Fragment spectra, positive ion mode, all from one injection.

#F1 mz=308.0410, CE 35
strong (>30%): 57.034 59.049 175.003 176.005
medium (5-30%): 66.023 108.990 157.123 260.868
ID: No formula scored well. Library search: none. The spectrum may be mixed. tR 206 s.

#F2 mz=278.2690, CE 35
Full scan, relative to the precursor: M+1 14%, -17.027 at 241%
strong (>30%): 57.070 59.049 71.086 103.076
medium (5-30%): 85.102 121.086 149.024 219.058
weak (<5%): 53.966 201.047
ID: [M+NH4]+ of C15H32O3; a weak lead is 1-[2-(2-methoxyethoxy)ethoxy]decane, CCCCCCCCCCOCCOCCOC or something close to it. Class: Organooxygen compounds. Confidence 0.52. tR 208 s.
Peak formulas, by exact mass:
  57.070: C4H9+
  59.049: C3H7O+
  71.086: C5H11+
  85.102: C6H13+
  103.076: C5H11O2+
  121.086: C5H13O3+
Structure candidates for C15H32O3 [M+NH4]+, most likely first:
  1-[2-(2-methoxyethoxy)ethoxy]decane, CCCCCCCCCCOCCOCCOC 0.52
  2-(1-decoxypropan-2-yloxy)ethanol, CCCCCCCCCCOCC(C)OCCO 0.04
  not listed 0.44

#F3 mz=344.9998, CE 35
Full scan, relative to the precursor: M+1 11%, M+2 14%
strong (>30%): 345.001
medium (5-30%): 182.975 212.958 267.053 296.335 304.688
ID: Reads as inorganic or metal-containing ion. Confidence 0.65. tR 205 s.

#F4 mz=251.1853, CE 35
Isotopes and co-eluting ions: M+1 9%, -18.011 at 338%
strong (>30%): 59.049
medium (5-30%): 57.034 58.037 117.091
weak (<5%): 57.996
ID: Tentatively Tetrapropylene glycol, CC(O)COC(C)COC(C)COC(C)CO (C12H26O5, [M+H]+). Class: Organooxygen compounds. Confidence 0.53. tR 208 s.
Peak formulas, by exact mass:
  57.034: C3H5O+
  59.049: C3H7O+
  117.091: C6H13O2+
Structure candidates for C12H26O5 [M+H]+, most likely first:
  Tetrapropylene glycol, CC(O)COC(C)COC(C)COC(C)CO 0.53
  CC(O)COC(C)COCC(C)OCC(C)O 0.06
  1-[2-[2-(2-hydroxypropoxy)propoxy]propoxy]propan-2-ol, CC(O)COCC(C)OCC(C)OCC(C)O 0.05
  CC(O)COCC(C)OC(C)COCC(C)O 0.05
  3-[3-[3-(3-hydroxypropoxy)propoxy]propoxy]propan-1-ol, OCCCOCCCOCCCOCCCO 0.05
  not listed 0.26

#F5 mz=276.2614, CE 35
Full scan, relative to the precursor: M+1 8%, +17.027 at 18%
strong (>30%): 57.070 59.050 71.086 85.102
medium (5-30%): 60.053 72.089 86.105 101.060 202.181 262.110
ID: Likely formula C16H34O3 ([M+H]+, ion C16H35O3+). The selected precursor is its M+1 isotope peak. Confidence 0.90. tR 208 s.

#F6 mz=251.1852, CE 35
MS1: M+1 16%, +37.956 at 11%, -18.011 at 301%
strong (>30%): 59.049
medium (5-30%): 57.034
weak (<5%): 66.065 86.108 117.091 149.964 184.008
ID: [M+H]+ of C12H26O5; a weak lead is Tetrapropylene glycol, CC(O)COC(C)COC(C)COC(C)CO or something close to it. Class: Organooxygen compounds. Confidence 0.51. tR 203 s.
Peak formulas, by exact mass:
  57.034: C3H5O+
  59.049: C3H7O+
  117.091: C6H13O2+
Structure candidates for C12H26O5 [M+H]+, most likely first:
  Tetrapropylene glycol, CC(O)COC(C)COC(C)COC(C)CO 0.38
  CC(O)COCC(C)OC(C)COCC(C)O 0.07
  1-[2-[2-(2-hydroxypropoxy)propoxy]propoxy]propan-2-ol, CC(O)COCC(C)OCC(C)OCC(C)O 0.06
  3-[3-[3-(3-hydroxypropoxy)propoxy]propoxy]propan-1-ol, OCCCOCCCOCCCOCCCO 0.04
  not listed 0.45

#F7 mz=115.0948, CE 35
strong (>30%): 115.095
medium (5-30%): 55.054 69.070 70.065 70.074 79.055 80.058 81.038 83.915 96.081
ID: Tentatively Caprolactam, OC1=NCCCCC1 (C6H11NO, [M+H]+). The selected precursor is its M+1 isotope peak. Confidence 0.68. The spectrum may be mixed. tR 209 s.

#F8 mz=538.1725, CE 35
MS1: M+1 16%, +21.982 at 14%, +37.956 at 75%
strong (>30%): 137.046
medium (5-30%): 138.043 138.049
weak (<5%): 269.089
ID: The ion is C20H25N8O10+. The selected precursor is its M+1 isotope peak. Confidence 0.96. tR 206 s.

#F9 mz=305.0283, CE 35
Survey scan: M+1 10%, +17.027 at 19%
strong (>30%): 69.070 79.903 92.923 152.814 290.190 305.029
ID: The ion is C10H10KN4O5+. This ion alone may not settle the call. Some main peaks are unassigned, so the spectrum may be mixed. tR 205 s.

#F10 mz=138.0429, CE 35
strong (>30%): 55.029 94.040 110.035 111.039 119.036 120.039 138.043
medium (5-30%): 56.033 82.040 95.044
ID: No formula scored well. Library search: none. The spectrum may be mixed. tR 206 s.

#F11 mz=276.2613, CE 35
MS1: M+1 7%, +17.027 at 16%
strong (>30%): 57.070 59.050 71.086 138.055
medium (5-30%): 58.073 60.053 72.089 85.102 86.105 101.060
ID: Likely formula C16H34O3 ([M+H]+, ion C16H35O3+). The selected precursor is its M+1 isotope peak. Confidence 0.90. tR 203 s.

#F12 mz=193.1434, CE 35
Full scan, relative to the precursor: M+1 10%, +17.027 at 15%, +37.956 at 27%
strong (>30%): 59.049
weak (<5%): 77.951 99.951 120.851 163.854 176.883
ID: Ion formula probably C9H21O4+. Confidence 0.89. tR 203 s.
Peak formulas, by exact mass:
  59.049: C3H7O+

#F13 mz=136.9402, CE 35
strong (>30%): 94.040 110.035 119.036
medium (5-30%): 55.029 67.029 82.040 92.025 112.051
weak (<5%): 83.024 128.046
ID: No formula scored well. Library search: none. The spectrum may be mixed. tR 205 s.

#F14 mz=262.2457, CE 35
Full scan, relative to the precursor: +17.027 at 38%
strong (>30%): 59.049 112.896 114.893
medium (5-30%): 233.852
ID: The ion is C15H33O3+. The selected precursor is its M+1 isotope peak. tR 208 s.

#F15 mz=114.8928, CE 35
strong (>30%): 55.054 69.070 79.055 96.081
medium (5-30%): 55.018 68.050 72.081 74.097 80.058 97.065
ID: No formula scored well. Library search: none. The spectrum may be mixed. tR 206 s.

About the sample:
Source: Vibrio cholerae
Acquired on: Thermo Fusion Orbitrap
Study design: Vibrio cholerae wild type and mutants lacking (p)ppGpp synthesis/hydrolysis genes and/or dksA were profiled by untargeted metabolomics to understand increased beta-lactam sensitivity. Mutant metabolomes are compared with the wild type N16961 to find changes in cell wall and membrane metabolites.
Material: bacterial cells
Method: hilic pos
Strain: N16961 background
Title: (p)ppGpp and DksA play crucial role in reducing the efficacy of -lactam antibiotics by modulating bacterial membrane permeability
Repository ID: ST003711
